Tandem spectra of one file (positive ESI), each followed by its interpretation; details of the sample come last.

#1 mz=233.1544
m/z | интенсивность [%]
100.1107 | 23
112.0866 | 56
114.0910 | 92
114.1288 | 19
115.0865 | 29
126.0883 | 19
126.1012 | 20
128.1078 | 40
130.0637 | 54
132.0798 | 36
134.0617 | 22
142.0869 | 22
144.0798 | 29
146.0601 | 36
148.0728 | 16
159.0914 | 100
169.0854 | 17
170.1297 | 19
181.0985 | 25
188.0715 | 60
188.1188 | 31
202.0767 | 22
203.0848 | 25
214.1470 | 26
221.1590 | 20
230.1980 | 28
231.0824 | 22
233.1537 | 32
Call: Low-mass fragments fit 114.1288 C7H16N+. No formula scored well. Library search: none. Eluted at 261 s.

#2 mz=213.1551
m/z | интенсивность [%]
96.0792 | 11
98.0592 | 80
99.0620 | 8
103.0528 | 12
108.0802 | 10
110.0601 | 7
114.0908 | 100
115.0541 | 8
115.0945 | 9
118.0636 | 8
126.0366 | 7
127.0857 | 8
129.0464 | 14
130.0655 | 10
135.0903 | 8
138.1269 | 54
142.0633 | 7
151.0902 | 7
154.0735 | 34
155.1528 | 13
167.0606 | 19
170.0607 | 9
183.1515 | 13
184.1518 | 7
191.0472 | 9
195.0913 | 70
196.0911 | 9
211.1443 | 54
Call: No formula scored well. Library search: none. Eluted at 263 s.

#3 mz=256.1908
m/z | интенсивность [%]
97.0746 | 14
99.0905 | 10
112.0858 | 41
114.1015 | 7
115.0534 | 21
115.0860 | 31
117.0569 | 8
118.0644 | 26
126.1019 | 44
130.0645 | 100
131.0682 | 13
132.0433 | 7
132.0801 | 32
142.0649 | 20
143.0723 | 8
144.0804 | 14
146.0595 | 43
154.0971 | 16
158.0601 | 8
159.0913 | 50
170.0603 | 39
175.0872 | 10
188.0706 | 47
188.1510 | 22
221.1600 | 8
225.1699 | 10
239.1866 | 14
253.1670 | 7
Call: No formula scored well. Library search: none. Eluted at 268 s.

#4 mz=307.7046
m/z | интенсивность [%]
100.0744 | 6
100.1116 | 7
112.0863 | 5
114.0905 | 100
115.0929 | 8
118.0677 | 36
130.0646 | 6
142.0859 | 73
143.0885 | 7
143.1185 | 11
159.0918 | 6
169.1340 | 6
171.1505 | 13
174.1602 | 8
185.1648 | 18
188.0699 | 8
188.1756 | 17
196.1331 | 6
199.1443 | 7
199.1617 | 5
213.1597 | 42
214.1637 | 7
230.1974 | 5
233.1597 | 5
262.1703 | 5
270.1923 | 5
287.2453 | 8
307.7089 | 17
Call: Low-mass fragments fit 100.1116 C6H14N+. No formula scored well. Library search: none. Eluted at 268 s.

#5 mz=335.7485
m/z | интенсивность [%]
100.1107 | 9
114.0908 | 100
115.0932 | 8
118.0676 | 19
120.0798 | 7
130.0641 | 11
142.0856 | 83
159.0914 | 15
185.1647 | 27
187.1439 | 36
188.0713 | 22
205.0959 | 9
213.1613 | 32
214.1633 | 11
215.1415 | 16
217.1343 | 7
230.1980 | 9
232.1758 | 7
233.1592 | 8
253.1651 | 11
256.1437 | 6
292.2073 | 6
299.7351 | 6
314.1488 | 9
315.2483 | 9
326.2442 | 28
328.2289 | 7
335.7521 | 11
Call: Low-mass fragments fit 100.1107 C6H14N+. No formula scored well. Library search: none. Eluted at 269 s.

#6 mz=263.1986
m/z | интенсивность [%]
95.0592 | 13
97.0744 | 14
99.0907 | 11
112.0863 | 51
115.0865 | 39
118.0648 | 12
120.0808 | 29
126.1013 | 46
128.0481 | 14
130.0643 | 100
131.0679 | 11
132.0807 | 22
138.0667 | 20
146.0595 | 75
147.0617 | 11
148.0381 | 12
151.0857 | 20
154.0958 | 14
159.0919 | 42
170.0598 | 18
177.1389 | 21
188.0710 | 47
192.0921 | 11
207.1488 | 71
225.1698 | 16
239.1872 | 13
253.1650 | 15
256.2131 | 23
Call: Low-mass fragments fit 115.0865 C5H11N2O+, 99.0907 C5H11N2+. No formula scored well. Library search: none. Eluted at 273 s.

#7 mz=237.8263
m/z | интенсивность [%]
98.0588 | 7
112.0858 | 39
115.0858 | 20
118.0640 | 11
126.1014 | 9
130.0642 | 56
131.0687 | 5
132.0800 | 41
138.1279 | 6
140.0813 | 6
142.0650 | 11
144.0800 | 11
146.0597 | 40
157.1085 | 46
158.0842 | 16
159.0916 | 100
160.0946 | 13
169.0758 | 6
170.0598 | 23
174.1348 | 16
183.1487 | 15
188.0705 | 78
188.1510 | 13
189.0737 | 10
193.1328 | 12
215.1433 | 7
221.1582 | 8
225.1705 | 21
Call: No formula scored well. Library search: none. Eluted at 277 s.

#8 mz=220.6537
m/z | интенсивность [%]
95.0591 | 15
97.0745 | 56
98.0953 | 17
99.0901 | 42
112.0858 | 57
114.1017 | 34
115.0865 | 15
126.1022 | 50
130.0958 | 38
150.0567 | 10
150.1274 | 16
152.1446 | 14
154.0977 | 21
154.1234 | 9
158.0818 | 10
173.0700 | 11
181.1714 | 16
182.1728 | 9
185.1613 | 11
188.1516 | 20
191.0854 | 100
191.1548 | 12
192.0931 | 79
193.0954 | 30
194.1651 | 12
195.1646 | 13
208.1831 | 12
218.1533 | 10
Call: No formula scored well. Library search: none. Eluted at 277 s.

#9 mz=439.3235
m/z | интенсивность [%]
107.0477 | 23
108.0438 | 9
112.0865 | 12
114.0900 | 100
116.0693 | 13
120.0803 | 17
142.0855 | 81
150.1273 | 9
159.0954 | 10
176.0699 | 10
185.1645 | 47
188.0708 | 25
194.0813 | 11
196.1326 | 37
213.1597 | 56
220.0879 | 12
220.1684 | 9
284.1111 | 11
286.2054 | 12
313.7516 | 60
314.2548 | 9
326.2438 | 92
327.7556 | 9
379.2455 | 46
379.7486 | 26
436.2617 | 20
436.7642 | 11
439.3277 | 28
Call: Low-mass fragments fit 116.0693 C5H10NO2+. No formula scored well. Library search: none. Eluted at 283 s.

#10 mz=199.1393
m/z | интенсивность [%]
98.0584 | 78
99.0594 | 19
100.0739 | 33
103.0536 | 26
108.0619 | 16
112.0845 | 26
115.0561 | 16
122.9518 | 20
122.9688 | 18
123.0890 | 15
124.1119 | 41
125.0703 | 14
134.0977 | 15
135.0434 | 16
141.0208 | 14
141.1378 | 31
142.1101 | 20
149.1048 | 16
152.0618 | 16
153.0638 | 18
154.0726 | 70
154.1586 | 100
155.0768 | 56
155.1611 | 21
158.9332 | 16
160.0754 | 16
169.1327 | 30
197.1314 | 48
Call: Low-mass fragments fit 154.1586 C10H20N+, 124.1119 C8H14N+. No formula scored well. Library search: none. Eluted at 283 s.

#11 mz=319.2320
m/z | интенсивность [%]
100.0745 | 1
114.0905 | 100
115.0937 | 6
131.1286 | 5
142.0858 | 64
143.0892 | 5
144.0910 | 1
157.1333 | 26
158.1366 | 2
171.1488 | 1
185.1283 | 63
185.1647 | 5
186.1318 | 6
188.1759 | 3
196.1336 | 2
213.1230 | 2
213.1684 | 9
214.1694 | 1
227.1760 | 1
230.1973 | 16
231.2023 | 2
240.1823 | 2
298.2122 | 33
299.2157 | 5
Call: Low-mass fragments fit 131.1286 C5H15N4+. Tentative formulas, best first: C14H31N4O4+ (score 0.09, explains 71%). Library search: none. Eluted at 284 s.

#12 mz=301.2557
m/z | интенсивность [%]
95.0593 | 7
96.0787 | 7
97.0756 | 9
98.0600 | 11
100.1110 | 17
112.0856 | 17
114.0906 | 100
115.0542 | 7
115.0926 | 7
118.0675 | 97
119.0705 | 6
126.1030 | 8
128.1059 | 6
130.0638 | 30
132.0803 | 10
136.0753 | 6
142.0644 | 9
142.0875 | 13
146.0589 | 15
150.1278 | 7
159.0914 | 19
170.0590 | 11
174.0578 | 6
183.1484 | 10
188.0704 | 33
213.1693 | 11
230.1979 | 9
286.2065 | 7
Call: Low-mass fragments fit 100.1110 C6H14N+. No formula scored well. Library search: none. Eluted at 285 s.

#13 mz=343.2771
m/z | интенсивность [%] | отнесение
100.0749 | 11 | C5H10NO+
100.1110 | 4 | C6H14N+
104.0519 | 9 | 
114.0905 | 100 | C6H12NO+
115.0940 | 7 | 
118.0677 | 69 | 
119.0704 | 6 | 
120.0631 | 4 | 
124.0863 | 4 | 
131.1282 | 7 | C5H15N4+
142.0860 | 39 | C7H12NO2+
169.1328 | 4 | C9H17N2O+
171.1491 | 15 | C9H19N2O+
185.1645 | 11 | C10H21N2O+
187.1449 | 3 | 
196.1336 | 5 | C11H18NO2+
199.1449 | 8 | C10H19N2O2+
203.1221 | 3 | 
213.1622 | 15 | 
217.1369 | 13 | 
220.1464 | 4 | 
230.1959 | 9 | C10H24N5O+
245.1359 | 7 | 
262.1692 | 5 | 
312.2295 | 5 | 
326.2462 | 8 | 
329.2660 | 3 | 
343.2814 | 24 | C16H35N6O2+ precursor
Call: Tentative composition C16H35N6O2+. This scan alone may not settle the call. Eluted at 287 s.

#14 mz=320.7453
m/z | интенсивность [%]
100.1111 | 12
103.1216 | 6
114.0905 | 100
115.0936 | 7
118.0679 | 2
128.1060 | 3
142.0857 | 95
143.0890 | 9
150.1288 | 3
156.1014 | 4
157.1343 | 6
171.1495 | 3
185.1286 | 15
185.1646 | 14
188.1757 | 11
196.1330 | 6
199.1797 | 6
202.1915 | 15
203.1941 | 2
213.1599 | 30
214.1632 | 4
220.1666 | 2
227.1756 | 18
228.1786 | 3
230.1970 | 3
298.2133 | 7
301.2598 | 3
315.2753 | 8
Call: Low-mass fragments fit 103.1216 C5H15N2+, 100.1111 C6H14N+. No formula scored well. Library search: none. Eluted at 288 s.

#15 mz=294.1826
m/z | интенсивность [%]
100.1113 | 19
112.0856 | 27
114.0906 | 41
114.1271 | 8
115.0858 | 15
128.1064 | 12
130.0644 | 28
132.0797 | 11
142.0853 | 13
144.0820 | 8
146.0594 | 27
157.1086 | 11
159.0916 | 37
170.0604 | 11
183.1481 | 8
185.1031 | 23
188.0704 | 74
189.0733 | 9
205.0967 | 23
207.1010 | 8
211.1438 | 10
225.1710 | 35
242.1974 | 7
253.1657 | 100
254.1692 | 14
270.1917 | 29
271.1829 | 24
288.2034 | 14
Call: Low-mass fragments fit 115.0858 C5H11N2O+, 114.1271 C7H16N+, 100.1113 C6H14N+. No formula scored well. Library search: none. Eluted at 290 s.

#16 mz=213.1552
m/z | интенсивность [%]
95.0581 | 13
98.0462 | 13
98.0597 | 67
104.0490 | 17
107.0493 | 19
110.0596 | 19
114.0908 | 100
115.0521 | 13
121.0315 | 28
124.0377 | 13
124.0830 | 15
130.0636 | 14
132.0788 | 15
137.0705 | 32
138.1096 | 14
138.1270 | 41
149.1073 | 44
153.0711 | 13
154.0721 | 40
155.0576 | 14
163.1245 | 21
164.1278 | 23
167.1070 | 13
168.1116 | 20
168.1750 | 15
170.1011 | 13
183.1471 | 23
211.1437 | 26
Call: Low-mass fragments fit 168.1750 C11H22N+. No formula scored well. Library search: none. Eluted at 301 s.

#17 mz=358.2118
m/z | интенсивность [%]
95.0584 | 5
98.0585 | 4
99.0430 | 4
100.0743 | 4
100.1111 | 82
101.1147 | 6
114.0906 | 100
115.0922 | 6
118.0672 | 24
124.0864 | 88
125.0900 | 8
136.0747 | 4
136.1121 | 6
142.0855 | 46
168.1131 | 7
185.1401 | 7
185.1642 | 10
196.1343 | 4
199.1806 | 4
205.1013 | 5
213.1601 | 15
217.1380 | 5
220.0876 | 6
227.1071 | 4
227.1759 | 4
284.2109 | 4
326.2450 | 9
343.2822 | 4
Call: Low-mass fragments fit 136.1121 C9H14N+, 100.1111 C6H14N+. No formula scored well. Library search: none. Eluted at 304 s.

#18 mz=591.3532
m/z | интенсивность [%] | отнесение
97.0271 | 9 | C5H5O2+
120.0829 | 9 | 
131.0470 | 13 | C9H7O+
131.0684 | 20 | C6H11O3+
133.0856 | 100 | C6H13O3+ (piece *CCOCCOCCO)
134.0892 | 16 | 
142.0879 | 10 | 
159.0924 | 16 | 
177.1116 | 26 | C8H17O4+ (piece *CCOCCOCCOCCO)
188.0711 | 12 | 
192.1051 | 10 | 
211.0925 | 10 | 
211.1456 | 9 | C16H19+
235.0687 | 9 | 
287.1290 | 38 | 
288.1339 | 19 | 
316.1273 | 9 | 
318.1815 | 11 | 
319.1833 | 17 | 
342.2687 | 14 | 
378.1670 | 9 | 
379.2470 | 23 | 
379.7468 | 13 | 
389.2333 | 10 | 
406.2491 | 13 | 
475.2208 | 9 | 
476.2407 | 10 | 
552.7953 | 9 | 
Call: Likely HO-PEG13-OH, OCCOCCOCCOCCOCCOCCOCCOCCOCCOCCOCCOCCOCCO (C26H54O14, [M+H]+). This scan alone may not settle the call. Eluted at 306 s.
Candidates for C26H54O14 [M+H]+, with the chance of each: HO-PEG13-OH, OCCOCCOCCOCCOCCOCCOCCOCCOCCOCCOCCOCCOCCO, p=78% | something else, p=22%

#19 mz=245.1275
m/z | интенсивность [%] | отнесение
95.0847 | 28 | C7H11+
98.0577 | 59 | C5H8NO+
103.0530 | 24 | C8H7+
115.0544 | 39 | C9H7+
115.0843 | 21 | C5H11N2O+
117.0571 | 19 | 
118.0655 | 26 | C8H8N+
119.0721 | 26 | 
120.0788 | 100 | C8H10N+
125.0688 | 40 | C6H9N2O+
128.0618 | 36 | 
130.0637 | 52 | C9H8N+
134.0961 | 28 | C9H12N+
139.0727 | 20 | C8H11O2+
146.0607 | 29 | C9H8NO+ (C5H9NO lost)
153.8914 | 24 | 
154.0724 | 75 | 
157.1079 | 34 | 
165.1066 | 24 | 
165.9838 | 20 | 
168.9194 | 22 | 
170.0597 | 44 | C11H8NO+ (C3H9NO lost)
173.0417 | 23 | 
183.1489 | 22 | 
193.1318 | 29 | 
210.0884 | 21 | C14H12NO+ (H2O + NH3 lost)
225.0315 | 24 | 
231.0827 | 21 | 
Call: [M+H]+ of C14H16N2O2; a weak lead is cyclo(L-Phe-D-Pro), O=C1NC(Cc2ccccc2)C(=O)N2CCCC12 or something close to it. Eluted at 307 s.
Candidates for C14H16N2O2 [M+H]+, with the chance of each: cyclo(L-Phe-D-Pro), O=C1NC(Cc2ccccc2)C(=O)N2CCCC12, p=56% | something else, p=44%

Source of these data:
Sample origin: Photorhabdus or Xenorhabdus
Acquired on: impact
Preparation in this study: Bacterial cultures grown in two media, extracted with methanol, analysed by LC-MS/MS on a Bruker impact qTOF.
Sample: extract: methanol; method: Bruker impact qTOF LC-MS/MS; material: bacterial culture extract
Data set: PhotoXeno Thai screen
Accession: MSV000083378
